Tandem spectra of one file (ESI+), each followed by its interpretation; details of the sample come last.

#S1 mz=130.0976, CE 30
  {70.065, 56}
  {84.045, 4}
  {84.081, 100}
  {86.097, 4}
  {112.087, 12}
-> Ion formula C5H12N3O+; adduct and structure open. The spectrum may be mixed. RT = 1.3 min

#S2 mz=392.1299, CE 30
  {70.029, 11} C3H4NO+
  {74.024, 3}
  {84.045, 39} C4H6NO+
  {88.040, 4}
  {102.055, 56} C4H8NO2+
  {130.050, 30} C5H8NO3+
  {133.061, 3}
  {144.066, 3}
  {148.061, 55} C5H10NO4+
  {154.050, 6} C7H8NO3+
  {171.076, 3}
  {172.061, 7} C7H10NO4+
  {181.061, 4} C8H9N2O3+
  {182.045, 21} C8H8NO4+
  {199.072, 17} C8H11N2O4+
  {217.082, 66} C8H13N2O5+
  {227.066, 5} C9H11N2O5+
  {228.051, 6} C9H10NO6+
  {241.082, 7} C10H13N2O5+
  {245.077, 100} C9H13N2O6+
  {259.093, 9} C10H15N2O6+
  {263.087, 3}
  {310.104, 4} C13H16N3O6+ (loss of CH6O4)
  {328.113, 4} C13H18N3O7+ (loss of CH2O2 + H2O)
  {338.099, 7} C14H16N3O7+ (loss of 3 H2O)
  {356.109, 5} C14H18N3O8+ (loss of 2 H2O)
  {374.118, 12}
  {392.128, 32} C14H22N3O10+ (precursor)
-> [M+H]+ of C14H21N3O10; a weak lead is Asp-Glu-Glu, NC(CC(=O)O)C(=O)NC(CCC(=O)O)C(=O)NC(CCC(=O)O)C(=O)O or something close to it. (p = 0.51). RT = 1.3 min.
Candidates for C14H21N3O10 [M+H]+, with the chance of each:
Asp-Glu-Glu, NC(CC(=O)O)C(=O)NC(CCC(=O)O)C(=O)NC(CCC(=O)O)C(=O)O 0.29
something else 0.71

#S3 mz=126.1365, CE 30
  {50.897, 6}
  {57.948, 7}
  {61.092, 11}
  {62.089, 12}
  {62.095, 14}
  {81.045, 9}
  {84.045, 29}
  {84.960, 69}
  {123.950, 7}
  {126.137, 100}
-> No confident formula. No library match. RT = 1.3 min

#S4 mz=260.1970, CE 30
  {56.050, 3} C3H6N+
  {70.065, 7} C4H8N+
  {72.081, 6} C4H10N+
  {84.045, 4} C4H6NO+
  {84.081, 46} C5H10N+
  {85.084, 2}
  {86.061, 4} C4H8NO+
  {86.097, 38} C5H12N+
  {101.107, 5} C5H13N2+
  {102.055, 1}
  {110.072, 2}
  {114.055, 3} C5H8NO2+
  {114.066, 4} C4H8N3O+
  {115.070, 1}
  {116.071, 2}
  {129.102, 50} C6H13N2O+
  {130.050, 1}
  {130.086, 46} C6H12NO2+
  {147.113, 67} C6H15N2O2+
  {173.093, 2}
  {197.166, 2}
  {209.139, 2}
  {225.159, 2}
  {242.111, 2}
  {242.140, 2}
  {242.186, 13} C12H24N3O2+ (loss of H2O)
  {243.171, 4} C12H23N2O3+ (loss of NH3)
  {260.197, 100} C12H26N3O3+ (precursor)
-> Likely formula C12H25N3O3 ([M+H]+, ion C12H26N3O3+). Likely class: Carboxylic acids and derivatives. (p = 0.98). RT = 1.4 min.
Candidates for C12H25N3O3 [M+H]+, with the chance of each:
isoleucyl-lysine, CCC(C)C(N)C(=O)NC(CCCCN)C(=O)O 0.20
leucyllysine, CC(C)CC(N)C(=O)NC(CCCCN)C(=O)O 0.12
something else 0.68

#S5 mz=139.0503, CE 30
  {68.050, 1}
  {84.081, 1}
  {93.045, 3} C5H5N2+ (loss of CH2O2)
  {95.061, 7} C5H7N2+ (loss of CO2)
  {96.044, 1}
  {106.029, 1}
  {111.968, 1}
  {116.966, 1}
  {121.040, 35} C6H5N2O+ (loss of H2O)
  {122.023, 1}
  {122.048, 1}
  {139.050, 100} C6H7N2O2+ (precursor)
-> Likely Urocanic acid, O=C(O)C=Cc1cnc[nH]1 (C6H6N2O2, [M+H]+). Likely class: Azoles. (p = 0.80). RT = 1.4 min.
Candidates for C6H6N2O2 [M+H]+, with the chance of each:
Urocanic acid, O=C(O)C=Cc1cnc[nH]1 0.80
something else 0.20

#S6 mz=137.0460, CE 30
  {94.041, 1} C4H4N3+ (loss of HNCO)
  {95.061, 1}
  {110.035, 1} C4H4N3O+ (loss of HCN)
  {119.035, 1} C5H3N4+ (loss of H2O)
  {137.046, 100} C5H5N4O+ (precursor)
-> [M+H]+ of C5H4N4O; a weak lead is Hypoxanthine, Oc1ncnc2nc[nH]c12 or something close to it. (p = 0.52). RT = 1.4 min.
Candidates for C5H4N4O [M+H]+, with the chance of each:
Hypoxanthine, Oc1ncnc2nc[nH]c12 0.41
Allopurinol, Oc1ncnc2n[nH]cc12 0.08
something else 0.51

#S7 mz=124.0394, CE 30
  {78.034, 1} C5H4N+ (loss of CH2O2)
  {80.050, 3} C5H6N+ (loss of CO2)
  {96.045, 1} C5H6NO+ (loss of CO)
  {124.039, 100} C6H6NO2+ (precursor)
-> Likely nicotinic acid, O=C(O)c1cccnc1 (C6H5NO2, [M+H]+). (p = 0.88). RT = 1.4 min.
Candidates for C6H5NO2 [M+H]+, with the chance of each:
nicotinic acid, O=C(O)c1cccnc1 0.88
something else 0.12

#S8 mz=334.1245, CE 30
  {70.029, 11} C3H4NO+
  {70.065, 5} C4H8N+
  {72.081, 4}
  {74.024, 4} C2H4NO2+
  {84.045, 26} C4H6NO+
  {84.081, 10} C5H10N+
  {87.056, 3}
  {88.040, 5} C3H6NO2+
  {90.055, 12} C3H8NO2+
  {102.055, 51} C4H8NO2+
  {130.050, 12} C5H8NO3+
  {133.061, 4} C4H9N2O3+
  {144.066, 4}
  {154.050, 5} C7H8NO3+
  {155.081, 4}
  {171.077, 4}
  {172.061, 9} C7H10NO4+
  {173.092, 5} C7H13N2O3+
  {182.045, 20} C8H8NO4+
  {187.072, 4}
  {199.072, 13} C8H11N2O4+
  {201.087, 17} C8H13N2O4+
  {217.082, 70} C8H13N2O5+
  {228.050, 8} C9H10NO6+
  {245.077, 100} C9H13N2O6+ (loss of C3H7NO2)
  {252.098, 5} C11H14N3O4+ (loss of CH6O4)
  {316.113, 9}
  {334.120, 14}
-> [M+H]+ of C12H19N3O8; a weak lead is Asp-Glu-Ala, CC(NC(=O)C(CCC(=O)O)NC(=O)C(N)CC(=O)O)C(=O)O or something close to it. (p = 0.51). RT = 1.4 min

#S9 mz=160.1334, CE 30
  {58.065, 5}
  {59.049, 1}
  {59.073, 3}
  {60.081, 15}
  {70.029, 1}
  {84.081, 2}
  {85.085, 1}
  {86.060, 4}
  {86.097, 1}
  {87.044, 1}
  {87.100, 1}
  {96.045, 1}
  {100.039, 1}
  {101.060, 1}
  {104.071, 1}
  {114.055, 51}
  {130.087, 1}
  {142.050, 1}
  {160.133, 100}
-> Ion formula probably C8H18NO2+. RT = 1.4 min

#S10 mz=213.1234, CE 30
  {70.065, 100} C4H8N+
  {84.045, 1}
  {84.081, 2}
  {116.071, 26} C5H10NO2+ (loss of C5H7NO)
  {125.071, 2}
  {167.082, 4} C8H11N2O2+ (loss of C2H6O)
  {195.076, 2}
  {213.123, 71} C10H17N2O3+ (precursor)
-> [M+H]+ of C10H16N2O3; probably Pro-Pro, O=C(O)C1CCCN1C(=O)C1CCCN1 or a near isomer. (p = 0.74). RT = 1.5 min.
Candidates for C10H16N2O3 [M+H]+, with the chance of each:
Pro-Pro, O=C(O)C1CCCN1C(=O)C1CCCN1 0.74
something else 0.26

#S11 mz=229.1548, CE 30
  {58.065, 1} C3H8N+
  {60.081, 2} C3H10N+ protonated trimethylamine
  {70.065, 4} C4H8N+ pyrrolinium (proline/pyrrolidine immonium)
  {124.076, 1} C7H10NO+
  {142.086, 8} C7H12NO2+ (loss of C4H9NO)
  {170.082, 1} C8H12NO3+ (loss of C3H9N)
  {183.113, 1} C9H15N2O2+ (loss of C2H6O)
  {229.155, 100} C11H21N2O3+ (precursor)
-> Likely Tmap, CC(C(=O)N1CCCC1C(=O)[O-])[N+](C)(C)C (C11H21N2O3, [M]+). Likely class: Carboxylic acids and derivatives. (p = 0.70). RT = 1.5 min.
Candidates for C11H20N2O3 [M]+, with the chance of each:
Tmap, CC(C(=O)N1CCCC1C(=O)[O-])[N+](C)(C)C 0.70
something else 0.30

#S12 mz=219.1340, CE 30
  {60.045, 1}
  {70.065, 1}
  {72.081, 1}
  {84.081, 1}
  {86.097, 100} C5H12N+
  {106.050, 2}
  {136.076, 1}
  {201.123, 2}
  {202.097, 2}
  {219.135, 8} C9H19N2O4+ (precursor)
-> Likely formula C9H18N2O4 ([M+H]+, ion C9H19N2O4+). (p = 1.00). RT = 1.5 min.
Candidates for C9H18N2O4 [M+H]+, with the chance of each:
Leu-Ser, CC(C)CC(N)C(=O)NC(CO)C(=O)O 0.13
something else 0.87

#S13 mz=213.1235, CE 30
  {70.065, 100} C4H8N+
  {84.081, 2}
  {116.071, 25} C5H10NO2+ (loss of C5H7NO)
  {195.084, 1}
  {213.123, 73} C10H17N2O3+ (precursor)
-> [M+H]+ of C10H16N2O3; probably Pro-Pro, O=C(O)C1CCCN1C(=O)C1CCCN1 or a near isomer. Likely class: Carboxylic acids and derivatives. (p = 0.74). RT = 1.6 min.
Candidates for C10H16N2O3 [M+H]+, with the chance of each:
Pro-Pro, O=C(O)C1CCCN1C(=O)C1CCCN1 0.74
something else 0.26

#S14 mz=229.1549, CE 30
  {58.065, 1} C3H8N+
  {60.081, 3} C3H10N+ protonated trimethylamine
  {70.065, 4} C4H8N+ pyrrolinium (proline/pyrrolidine immonium)
  {114.055, 1} C5H8NO2+
  {124.076, 1} C7H10NO+
  {142.086, 9} C7H12NO2+ (loss of C4H9NO)
  {170.081, 1} C8H12NO3+ (loss of C3H9N)
  {229.155, 100} C11H21N2O3+ (precursor)
-> Likely Tmap, CC(C(=O)N1CCCC1C(=O)[O-])[N+](C)(C)C (C11H21N2O3, [M]+). Likely class: Carboxylic acids and derivatives. (p = 0.71). RT = 1.6 min.
Candidates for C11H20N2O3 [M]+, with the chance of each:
Tmap, CC(C(=O)N1CCCC1C(=O)[O-])[N+](C)(C)C 0.71
something else 0.29

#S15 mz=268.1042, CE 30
  {70.065, 2}
  {84.081, 1}
  {99.044, 1}
  {117.055, 3}
  {136.062, 3}
  {152.057, 100} C5H6N5O+
  {268.104, 2} C10H14N5O4+ (precursor)
-> [M+H]+ of C10H13N5O4; best candidate, uncertain: 2'-Deoxyguanosine, N=c1nc(O)c2ncn(C3CC(O)C(CO)O3)c2[nH]1. Likely class: Purine nucleosides. (p = 0.58). RT = 1.6 min.
Candidates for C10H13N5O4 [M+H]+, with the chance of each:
2'-Deoxyguanosine, N=c1nc(O)c2ncn(C3CC(O)C(CO)O3)c2[nH]1 0.58
something else 0.42

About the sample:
Acquired on: Thermo Q Exactive Orbitrap
Study design: Mouse intestinal contents were profiled by untargeted metabolomics to see how enterotoxigenic Bacteroides fragilis and its toxin BFT change the gut metabolome.
Run type: pooled QC
Run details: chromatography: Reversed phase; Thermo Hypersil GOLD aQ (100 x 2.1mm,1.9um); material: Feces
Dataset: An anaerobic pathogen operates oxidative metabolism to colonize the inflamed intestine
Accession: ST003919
